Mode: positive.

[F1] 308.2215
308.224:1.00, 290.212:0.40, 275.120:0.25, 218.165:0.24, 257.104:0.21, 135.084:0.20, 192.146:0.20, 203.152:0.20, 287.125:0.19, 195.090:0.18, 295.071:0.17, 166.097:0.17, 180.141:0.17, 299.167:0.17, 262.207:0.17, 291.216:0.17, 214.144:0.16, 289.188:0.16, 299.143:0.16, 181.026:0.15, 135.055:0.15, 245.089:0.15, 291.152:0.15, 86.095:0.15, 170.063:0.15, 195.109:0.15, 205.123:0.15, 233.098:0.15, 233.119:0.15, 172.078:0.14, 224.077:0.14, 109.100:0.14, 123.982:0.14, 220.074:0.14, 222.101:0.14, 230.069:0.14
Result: Losses from the precursor: H2O to 290.212. Main product ions: 290.212 C18H28NO2+, 214.144 C11H20NO3+, 86.095 C5H12N+. Best ion formula, uncertain: C18H30NO3+. Much of the strong signal is not assigned to this ion. Retention time: 231 s.

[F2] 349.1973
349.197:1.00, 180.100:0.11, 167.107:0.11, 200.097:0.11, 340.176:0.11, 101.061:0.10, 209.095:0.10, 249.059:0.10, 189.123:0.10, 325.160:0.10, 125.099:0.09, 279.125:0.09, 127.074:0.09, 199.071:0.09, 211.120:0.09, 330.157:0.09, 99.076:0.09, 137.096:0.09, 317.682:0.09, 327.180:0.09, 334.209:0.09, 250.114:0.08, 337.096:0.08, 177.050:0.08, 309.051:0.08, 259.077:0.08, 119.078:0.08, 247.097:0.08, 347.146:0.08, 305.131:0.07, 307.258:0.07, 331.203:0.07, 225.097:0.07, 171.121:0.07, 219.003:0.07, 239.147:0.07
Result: Best ion formula, uncertain: C18H30NaO5+. This ion alone may not settle the call. Retention time: 246 s.

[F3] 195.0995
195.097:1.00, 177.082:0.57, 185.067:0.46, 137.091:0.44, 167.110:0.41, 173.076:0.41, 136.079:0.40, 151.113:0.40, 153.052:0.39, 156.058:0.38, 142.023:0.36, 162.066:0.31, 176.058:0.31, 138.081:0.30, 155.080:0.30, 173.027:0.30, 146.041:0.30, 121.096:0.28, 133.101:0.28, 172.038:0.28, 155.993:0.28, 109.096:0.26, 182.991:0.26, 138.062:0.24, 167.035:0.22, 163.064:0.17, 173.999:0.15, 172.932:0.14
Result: Losses from the precursor: C3H6 to 153.052. Best ion formula, uncertain: C9H16NaO3+. This ion alone may not settle the call. Much of the strong signal is not assigned to this ion. Retention time: 233 s.

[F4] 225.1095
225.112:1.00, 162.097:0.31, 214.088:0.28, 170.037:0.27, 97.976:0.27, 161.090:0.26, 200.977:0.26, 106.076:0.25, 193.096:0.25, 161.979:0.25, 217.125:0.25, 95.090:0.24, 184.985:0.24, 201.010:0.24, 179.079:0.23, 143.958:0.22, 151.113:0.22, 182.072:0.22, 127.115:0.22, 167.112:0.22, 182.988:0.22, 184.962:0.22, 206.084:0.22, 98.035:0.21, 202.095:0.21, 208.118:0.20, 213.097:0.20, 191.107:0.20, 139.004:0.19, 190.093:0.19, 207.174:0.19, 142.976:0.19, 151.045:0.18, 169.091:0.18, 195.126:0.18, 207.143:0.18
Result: Best ion formula, uncertain: C10H18NaO4+. This ion alone may not settle the call. Much of the strong signal is not assigned to this ion. Retention time: 240 s.

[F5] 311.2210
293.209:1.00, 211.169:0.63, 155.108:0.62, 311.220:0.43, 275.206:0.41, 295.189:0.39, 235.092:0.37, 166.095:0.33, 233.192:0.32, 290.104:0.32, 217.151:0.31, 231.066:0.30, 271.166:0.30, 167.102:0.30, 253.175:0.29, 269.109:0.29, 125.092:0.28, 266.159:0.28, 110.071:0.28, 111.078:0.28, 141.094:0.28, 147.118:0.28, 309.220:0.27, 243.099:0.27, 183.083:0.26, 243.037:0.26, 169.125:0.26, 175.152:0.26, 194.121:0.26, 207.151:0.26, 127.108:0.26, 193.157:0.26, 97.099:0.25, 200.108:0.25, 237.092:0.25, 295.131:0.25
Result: Fragments: 295.189 C17H27O4+, 293.209 C18H29O3+, 211.169 C13H23O2+, 155.108 C9H15O2+. Best ion formula, uncertain: C18H31O4+. Much of the strong signal is not assigned to this ion. Retention time: 228 s.

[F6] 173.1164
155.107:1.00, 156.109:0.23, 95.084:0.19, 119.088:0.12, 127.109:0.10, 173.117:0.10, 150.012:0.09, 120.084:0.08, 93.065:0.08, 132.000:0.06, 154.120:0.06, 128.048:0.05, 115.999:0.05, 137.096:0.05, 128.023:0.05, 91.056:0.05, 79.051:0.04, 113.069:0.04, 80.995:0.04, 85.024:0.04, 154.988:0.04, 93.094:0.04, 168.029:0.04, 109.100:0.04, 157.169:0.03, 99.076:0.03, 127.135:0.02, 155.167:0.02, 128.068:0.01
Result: Losses from the precursor: H2O to 155.107. Likely formula C9H16O3 ([M+H]+, ion C9H17O3+). A better scan would help confirm this. Confidence 0.75. Retention time: 230 s.
Candidates for C9H16O3 [M+H]+, with the chance of each: 18% Hexacyclonate, O=C(O)CC1(CO)CCCCC1 | 7% 6-(2-hydroxybutyl)oxan-2-one, CCC(O)CC1CCCC(=O)O1 | 6% FA 9:1+1O, O=CCCCCCCCC(=O)O | 5% 8-oxo-nonanoic acid, CC(=O)CCCCCCC(=O)O | 64% not listed

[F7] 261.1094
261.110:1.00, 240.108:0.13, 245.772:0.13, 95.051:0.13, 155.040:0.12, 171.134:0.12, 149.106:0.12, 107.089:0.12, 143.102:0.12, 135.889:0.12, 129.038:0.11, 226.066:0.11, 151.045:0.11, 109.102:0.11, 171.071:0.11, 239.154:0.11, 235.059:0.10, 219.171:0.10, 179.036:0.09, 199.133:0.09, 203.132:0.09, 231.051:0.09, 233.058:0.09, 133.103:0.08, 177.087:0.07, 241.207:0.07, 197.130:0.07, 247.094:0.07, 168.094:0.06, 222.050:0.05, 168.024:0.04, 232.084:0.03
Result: Best ion formula, uncertain: C13H18NaO4+. This ion alone may not settle the call. Much of the strong signal is not assigned to this ion. Retention time: 241 s.

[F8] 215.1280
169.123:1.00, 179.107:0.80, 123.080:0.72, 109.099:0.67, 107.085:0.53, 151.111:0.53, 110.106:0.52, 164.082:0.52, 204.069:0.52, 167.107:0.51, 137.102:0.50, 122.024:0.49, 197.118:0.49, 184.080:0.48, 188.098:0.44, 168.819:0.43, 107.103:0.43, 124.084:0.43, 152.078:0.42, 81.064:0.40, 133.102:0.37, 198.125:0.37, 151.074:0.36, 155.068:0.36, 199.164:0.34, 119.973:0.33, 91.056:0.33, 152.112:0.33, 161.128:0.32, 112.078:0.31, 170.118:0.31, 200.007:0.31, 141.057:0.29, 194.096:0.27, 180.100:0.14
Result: Losses from the precursor: H2O to 197.118, 2 H2O to 179.107, CH2O2 to 169.123, CH2O2 + H2O to 151.111. Fragments: 179.107 C11H15O2+, 169.123 C10H17O2+. Best ion formula, uncertain: C11H19O4+. Much of the strong signal is not assigned to this ion. Retention time: 233 s.

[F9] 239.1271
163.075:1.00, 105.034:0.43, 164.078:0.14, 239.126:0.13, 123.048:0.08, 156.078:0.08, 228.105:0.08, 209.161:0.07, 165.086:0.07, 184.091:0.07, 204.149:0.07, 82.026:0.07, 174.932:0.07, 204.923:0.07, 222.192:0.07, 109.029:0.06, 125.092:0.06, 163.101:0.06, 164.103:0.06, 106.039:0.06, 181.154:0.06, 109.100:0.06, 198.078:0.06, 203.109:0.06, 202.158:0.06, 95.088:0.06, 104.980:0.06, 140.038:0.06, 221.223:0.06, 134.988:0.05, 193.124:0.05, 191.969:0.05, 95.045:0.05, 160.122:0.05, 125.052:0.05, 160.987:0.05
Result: Best ion formula, uncertain: C13H19O4+. Confidence 0.85. Retention time: 244 s.
Candidates for C13H18O4 [M+H]+, with the chance of each: 18% 1-(2-hydroxypropoxy)propan-2-yl benzoate, CC(O)COCC(C)OC(=O)c1ccccc1 | 10% 1-(1-hydroxypropan-2-yloxy)propan-2-yl benzoate, CC(CO)OCC(C)OC(=O)c1ccccc1 | 72% not listed

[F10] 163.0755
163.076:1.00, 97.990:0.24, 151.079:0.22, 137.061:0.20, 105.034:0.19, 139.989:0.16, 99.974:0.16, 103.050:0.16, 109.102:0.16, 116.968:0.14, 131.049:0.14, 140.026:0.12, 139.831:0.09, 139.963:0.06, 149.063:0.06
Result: Losses from the precursor: CH4O to 131.049. Fragments: 137.061 C8H9O2+, 131.049 C9H7O+, 105.034 C7H5O+. Best ion formula, uncertain: C10H11O2+. May be an in-source fragment. Retention time: 247 s.

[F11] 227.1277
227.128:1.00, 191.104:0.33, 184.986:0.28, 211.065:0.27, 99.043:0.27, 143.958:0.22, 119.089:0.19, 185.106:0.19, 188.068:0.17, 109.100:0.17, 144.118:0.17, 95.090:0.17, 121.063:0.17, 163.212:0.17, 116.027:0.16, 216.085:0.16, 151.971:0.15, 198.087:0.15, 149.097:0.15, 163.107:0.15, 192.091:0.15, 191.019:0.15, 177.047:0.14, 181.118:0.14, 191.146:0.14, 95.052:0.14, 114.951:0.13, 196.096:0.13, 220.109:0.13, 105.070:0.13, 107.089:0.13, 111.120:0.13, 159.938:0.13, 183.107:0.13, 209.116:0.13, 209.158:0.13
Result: Losses from the precursor: H2O to 209.116. Peaks explained: 109.100 C8H13+, 99.043 C5H7O2+. Best ion formula, uncertain: C12H19O4+. Much of the strong signal is not assigned to this ion. Retention time: 229 s.

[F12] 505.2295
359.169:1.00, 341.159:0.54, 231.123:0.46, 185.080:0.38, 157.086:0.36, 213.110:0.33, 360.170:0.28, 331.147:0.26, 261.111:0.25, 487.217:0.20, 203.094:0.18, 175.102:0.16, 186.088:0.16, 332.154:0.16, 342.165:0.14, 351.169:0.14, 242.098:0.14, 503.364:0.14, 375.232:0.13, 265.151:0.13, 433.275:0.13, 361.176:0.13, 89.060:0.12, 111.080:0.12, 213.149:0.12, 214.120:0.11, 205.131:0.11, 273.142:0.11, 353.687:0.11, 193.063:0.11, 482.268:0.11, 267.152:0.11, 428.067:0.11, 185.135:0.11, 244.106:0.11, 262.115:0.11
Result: Losses from the precursor: H2O to 487.217. Best ion formula, uncertain: C23H37O12+. Retention time: 245 s.

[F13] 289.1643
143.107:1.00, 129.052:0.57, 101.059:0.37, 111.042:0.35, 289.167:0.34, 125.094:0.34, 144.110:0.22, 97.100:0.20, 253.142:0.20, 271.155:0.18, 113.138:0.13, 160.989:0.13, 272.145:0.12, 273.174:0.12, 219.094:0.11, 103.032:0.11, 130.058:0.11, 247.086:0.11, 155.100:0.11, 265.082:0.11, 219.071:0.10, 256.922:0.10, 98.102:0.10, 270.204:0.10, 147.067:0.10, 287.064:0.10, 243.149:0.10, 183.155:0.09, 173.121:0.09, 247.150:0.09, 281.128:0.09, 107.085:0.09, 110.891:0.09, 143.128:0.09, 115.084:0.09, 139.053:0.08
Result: Losses from the precursor: H2O to 271.155, C6H10O4 to 143.107. Best ion formula, uncertain: C14H25O6+. A better scan would help confirm this. Confidence 0.90. Retention time: 241 s.

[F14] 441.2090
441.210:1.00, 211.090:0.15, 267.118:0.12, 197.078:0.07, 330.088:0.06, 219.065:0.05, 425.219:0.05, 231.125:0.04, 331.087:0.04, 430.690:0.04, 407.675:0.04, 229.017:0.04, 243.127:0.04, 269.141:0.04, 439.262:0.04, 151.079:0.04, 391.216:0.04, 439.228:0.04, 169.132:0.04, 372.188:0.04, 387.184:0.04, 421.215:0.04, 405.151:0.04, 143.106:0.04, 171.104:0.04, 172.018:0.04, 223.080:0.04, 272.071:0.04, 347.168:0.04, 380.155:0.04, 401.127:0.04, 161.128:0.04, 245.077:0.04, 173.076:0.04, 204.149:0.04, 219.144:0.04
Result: Best ion formula, uncertain: C20H34NaO9+. This ion alone may not settle the call. Retention time: 250 s.

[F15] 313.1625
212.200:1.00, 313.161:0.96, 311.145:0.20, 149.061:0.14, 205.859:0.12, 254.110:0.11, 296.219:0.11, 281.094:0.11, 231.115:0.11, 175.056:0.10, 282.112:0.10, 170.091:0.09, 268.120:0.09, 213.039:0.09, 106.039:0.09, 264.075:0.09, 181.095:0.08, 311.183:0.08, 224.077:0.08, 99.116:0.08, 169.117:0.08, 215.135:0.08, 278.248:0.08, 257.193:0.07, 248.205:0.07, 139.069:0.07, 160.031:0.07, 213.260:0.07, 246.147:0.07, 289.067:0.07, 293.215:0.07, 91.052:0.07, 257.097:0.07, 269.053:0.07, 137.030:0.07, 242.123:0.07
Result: Best ion formula, uncertain: C14H26NaO6+. This ion alone may not settle the call. Retention time: 244 s.

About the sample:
Organism or sample type: Homo sapiens
MS platform: maXis
Study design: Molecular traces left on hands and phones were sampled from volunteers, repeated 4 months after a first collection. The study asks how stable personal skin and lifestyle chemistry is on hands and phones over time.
Material: hand skin swab
Extract: ethanol-water (1:1)
Time: 4 months after first collection (Time2)
Method: maXis Impact, ESI positive
Data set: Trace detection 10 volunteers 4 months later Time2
